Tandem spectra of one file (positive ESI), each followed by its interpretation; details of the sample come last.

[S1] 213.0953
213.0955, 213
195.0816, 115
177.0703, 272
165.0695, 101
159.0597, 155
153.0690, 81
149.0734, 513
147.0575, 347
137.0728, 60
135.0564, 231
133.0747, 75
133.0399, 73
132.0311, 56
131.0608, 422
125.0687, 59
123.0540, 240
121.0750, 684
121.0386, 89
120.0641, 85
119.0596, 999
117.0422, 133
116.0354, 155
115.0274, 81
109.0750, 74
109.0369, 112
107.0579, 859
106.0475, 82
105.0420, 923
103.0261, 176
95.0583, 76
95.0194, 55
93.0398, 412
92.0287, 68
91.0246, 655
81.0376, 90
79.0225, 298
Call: Unassigned. Eluted at 2.3 min.

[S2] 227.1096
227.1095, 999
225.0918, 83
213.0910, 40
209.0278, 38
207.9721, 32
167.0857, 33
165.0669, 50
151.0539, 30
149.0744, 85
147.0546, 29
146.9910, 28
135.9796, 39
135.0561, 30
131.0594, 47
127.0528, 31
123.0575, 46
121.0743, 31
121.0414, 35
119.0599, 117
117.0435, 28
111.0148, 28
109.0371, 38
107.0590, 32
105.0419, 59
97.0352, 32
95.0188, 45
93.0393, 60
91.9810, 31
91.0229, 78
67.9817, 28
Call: Unknown. Eluted at 2.3 min.

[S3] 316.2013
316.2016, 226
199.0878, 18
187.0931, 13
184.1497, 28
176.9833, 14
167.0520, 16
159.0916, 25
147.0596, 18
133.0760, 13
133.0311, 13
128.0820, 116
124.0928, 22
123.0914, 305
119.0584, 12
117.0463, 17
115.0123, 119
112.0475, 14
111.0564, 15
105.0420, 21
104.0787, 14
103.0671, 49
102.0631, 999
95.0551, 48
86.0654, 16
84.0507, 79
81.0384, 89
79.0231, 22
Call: Fragments with one fitting formula: 128.0820 C5H10N3O+, 123.0914 C7H11N2+. Eluted at 2.4 min.

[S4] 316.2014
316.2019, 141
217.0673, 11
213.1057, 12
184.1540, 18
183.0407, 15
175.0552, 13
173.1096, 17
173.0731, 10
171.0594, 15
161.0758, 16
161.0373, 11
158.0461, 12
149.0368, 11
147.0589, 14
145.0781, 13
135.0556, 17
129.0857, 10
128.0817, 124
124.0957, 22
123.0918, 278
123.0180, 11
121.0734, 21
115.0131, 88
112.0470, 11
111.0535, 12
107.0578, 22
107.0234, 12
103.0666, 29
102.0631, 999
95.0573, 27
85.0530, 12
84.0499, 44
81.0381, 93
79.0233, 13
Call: Fragments with one fitting formula: 128.0817 C5H10N3O+, 123.0918 C7H11N2+. Eluted at 2.4 min.

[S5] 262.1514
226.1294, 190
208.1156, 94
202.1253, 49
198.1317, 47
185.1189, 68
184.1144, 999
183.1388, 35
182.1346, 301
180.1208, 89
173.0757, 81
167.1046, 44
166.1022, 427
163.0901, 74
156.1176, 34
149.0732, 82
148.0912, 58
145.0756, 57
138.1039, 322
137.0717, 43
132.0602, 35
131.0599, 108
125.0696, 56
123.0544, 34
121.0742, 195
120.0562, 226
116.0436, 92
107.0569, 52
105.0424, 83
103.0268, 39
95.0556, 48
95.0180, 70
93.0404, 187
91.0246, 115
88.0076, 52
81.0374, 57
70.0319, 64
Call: Losses from the precursor: 2 H2O to 226.1294. Eluted at 2.5 min.

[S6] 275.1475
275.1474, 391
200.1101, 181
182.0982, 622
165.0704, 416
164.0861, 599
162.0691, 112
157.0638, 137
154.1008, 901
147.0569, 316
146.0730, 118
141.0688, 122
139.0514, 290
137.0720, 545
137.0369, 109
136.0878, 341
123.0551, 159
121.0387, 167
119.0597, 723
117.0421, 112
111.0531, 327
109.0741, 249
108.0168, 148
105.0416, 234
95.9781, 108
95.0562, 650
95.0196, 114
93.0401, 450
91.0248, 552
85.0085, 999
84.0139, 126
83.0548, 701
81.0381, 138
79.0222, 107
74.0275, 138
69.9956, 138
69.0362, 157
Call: Fragments with one fitting formula: 123.0551 C6H7N2O+. Eluted at 2.6 min.

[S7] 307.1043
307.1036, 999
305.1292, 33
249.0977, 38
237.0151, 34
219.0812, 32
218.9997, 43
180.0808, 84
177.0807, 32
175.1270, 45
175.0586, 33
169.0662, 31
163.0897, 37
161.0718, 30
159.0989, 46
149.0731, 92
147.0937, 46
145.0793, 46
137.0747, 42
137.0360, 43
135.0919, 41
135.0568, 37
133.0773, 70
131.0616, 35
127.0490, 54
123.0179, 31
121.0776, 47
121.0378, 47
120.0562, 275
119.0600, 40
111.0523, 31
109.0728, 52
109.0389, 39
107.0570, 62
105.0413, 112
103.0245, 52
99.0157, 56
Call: Fragments with one fitting formula: 135.0919 C8H11N2+, 119.0600 C7H7N2+. Eluted at 2.7 min.

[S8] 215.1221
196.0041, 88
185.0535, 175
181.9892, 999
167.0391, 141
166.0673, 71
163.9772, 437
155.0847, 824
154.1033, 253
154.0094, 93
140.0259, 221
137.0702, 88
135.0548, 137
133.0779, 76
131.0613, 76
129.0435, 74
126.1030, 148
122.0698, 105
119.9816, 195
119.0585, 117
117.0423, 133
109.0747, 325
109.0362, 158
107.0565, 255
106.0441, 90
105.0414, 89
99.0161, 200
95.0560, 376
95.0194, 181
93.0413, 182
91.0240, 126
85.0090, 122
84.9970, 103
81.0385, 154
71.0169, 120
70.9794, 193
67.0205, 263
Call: Unassigned. Eluted at 2.8 min.

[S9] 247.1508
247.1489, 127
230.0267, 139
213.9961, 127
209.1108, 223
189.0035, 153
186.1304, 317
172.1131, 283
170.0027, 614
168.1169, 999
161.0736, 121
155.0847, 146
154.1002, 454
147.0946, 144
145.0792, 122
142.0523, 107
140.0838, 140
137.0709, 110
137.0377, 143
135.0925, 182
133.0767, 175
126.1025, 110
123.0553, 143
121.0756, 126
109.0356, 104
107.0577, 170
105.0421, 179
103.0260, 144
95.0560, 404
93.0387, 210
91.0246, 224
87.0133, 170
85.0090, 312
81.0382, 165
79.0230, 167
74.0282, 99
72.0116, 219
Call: Fragments with one fitting formula: 126.1025 C6H12N3+, 121.0756 C7H9N2+. Eluted at 2.8 min.

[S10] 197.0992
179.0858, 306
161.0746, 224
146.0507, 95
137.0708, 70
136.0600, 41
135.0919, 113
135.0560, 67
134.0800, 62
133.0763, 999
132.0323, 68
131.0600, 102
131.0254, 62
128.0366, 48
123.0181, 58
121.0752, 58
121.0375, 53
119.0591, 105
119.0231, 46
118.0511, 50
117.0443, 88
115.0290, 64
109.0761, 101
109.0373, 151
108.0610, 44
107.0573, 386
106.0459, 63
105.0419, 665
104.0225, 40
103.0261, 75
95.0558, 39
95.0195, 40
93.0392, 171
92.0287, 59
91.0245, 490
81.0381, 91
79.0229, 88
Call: Fragments with one fitting formula: 135.0919 C8H11N2+. Eluted at 2.8 min.

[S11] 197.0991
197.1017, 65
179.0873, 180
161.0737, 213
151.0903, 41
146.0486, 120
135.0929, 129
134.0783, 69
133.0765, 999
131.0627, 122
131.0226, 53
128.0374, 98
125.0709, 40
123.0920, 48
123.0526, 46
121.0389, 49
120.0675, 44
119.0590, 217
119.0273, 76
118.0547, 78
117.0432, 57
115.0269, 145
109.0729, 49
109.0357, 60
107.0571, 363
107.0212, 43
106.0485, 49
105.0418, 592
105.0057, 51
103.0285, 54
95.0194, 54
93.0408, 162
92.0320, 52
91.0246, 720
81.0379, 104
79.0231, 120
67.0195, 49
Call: Losses from the precursor: H2O to 179.0873. Eluted at 2.9 min.

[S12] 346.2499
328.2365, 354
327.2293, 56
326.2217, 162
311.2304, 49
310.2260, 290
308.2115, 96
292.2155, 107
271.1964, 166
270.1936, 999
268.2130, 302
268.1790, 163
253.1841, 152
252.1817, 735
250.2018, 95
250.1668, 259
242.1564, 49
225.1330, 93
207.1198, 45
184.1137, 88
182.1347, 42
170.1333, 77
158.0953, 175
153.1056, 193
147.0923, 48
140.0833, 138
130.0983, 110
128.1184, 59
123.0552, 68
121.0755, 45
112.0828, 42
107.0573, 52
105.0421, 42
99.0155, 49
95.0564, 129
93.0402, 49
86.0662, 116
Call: Fragments with one fitting formula: 128.1184 C6H14N3+, 123.0552 C6H7N2O+. Eluted at 2.9 min.

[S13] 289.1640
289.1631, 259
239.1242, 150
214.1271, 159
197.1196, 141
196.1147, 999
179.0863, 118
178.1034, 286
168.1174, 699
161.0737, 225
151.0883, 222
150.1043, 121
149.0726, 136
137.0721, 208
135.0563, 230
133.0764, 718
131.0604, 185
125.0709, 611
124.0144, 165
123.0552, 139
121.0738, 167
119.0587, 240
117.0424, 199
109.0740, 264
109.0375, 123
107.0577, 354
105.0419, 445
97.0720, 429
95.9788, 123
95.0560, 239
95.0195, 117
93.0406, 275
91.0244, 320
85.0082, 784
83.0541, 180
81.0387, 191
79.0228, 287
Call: Fragments with one fitting formula: 133.0764 C8H9N2+, 131.0604 C8H7N2+, 125.0709 C6H9N2O+, 123.0552 C6H7N2O+. Eluted at 2.9 min.

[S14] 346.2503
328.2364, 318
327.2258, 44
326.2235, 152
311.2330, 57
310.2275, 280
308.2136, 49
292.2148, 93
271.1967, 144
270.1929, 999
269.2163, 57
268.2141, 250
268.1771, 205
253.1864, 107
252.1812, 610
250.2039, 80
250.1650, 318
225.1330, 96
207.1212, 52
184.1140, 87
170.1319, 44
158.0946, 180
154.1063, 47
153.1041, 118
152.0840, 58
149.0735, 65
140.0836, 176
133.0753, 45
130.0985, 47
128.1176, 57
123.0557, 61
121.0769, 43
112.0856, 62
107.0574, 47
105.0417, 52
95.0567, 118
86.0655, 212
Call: Losses from the precursor: 2 H2O to 310.2275. Fragments with one fitting formula: 123.0557 C6H7N2O+. Eluted at 2.9 min.

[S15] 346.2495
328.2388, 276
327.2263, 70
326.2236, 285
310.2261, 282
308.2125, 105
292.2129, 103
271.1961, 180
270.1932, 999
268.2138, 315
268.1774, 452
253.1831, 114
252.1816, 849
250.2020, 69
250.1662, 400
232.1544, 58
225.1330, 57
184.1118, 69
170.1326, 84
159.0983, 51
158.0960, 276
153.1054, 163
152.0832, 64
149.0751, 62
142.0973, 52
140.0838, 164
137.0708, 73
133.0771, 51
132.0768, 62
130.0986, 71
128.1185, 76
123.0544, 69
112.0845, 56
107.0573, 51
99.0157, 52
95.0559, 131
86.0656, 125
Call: Losses from the precursor: H2O to 328.2388. Fragments with one fitting formula: 158.0960 C11H12N+, 142.0973 C6H12N3O+, 137.0708 C7H9N2O+, 128.1185 C6H14N3+. Eluted at 2.9 min.

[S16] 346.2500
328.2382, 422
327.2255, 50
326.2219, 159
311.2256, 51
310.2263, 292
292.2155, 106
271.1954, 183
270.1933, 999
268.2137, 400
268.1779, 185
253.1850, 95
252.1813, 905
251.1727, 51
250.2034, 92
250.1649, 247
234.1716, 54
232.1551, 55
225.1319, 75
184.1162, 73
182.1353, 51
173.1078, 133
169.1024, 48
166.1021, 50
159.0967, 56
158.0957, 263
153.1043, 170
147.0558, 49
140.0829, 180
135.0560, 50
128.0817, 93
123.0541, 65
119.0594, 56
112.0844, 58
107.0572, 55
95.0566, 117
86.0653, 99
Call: Losses from the precursor: H2O to 328.2382. Fragments with one fitting formula: 173.1078 C11H13N2+, 128.0817 C5H10N3O+. Eluted at 3.0 min.

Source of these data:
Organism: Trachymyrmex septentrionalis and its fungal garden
MS platform: impact HD
Material: fungus garden
Latitude and longitude as deposited: 39.71 N, 74.66 W
Extract: dichloromethane:methanol 2:1
Data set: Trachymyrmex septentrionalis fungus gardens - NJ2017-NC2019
